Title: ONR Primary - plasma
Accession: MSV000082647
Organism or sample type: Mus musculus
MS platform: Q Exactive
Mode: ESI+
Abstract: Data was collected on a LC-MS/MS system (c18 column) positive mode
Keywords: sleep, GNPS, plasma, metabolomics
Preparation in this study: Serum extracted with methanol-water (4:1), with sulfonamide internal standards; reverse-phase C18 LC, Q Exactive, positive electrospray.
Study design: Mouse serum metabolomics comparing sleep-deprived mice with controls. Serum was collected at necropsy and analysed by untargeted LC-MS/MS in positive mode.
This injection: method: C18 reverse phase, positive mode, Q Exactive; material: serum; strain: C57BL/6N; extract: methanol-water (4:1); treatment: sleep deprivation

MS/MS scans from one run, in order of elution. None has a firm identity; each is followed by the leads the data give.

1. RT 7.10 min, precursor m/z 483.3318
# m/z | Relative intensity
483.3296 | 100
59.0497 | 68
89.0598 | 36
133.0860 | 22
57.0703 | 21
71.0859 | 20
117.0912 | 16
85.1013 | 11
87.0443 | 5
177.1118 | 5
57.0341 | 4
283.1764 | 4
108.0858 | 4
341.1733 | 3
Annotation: Ranked ion formulas (unconfirmed): C27H47O7+ (score 0.89, explains 90%). If right, neutral C27H46O7, [M+H]+. Assuming C27H47O7+: fragments: 283.1764 C12H27O7+, 117.0912 C6H13O2+, 87.0443 C4H7O2+, 85.1013 C6H13+, 71.0859 C5H11+, 59.0497 C3H7O+, 57.0703 C4H9+, 57.0341 C3H5O+.

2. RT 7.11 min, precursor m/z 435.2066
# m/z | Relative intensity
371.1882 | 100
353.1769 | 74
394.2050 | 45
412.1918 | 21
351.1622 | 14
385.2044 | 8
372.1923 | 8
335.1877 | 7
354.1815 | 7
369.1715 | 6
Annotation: Ranked ion formulas (unconfirmed): C29H27N2O2+ (score 0.46, explains 73%).

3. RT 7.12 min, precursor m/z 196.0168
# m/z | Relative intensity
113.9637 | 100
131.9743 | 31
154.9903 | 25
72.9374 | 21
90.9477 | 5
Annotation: Likely inorganic or metal-containing ion. (p = 0.80)
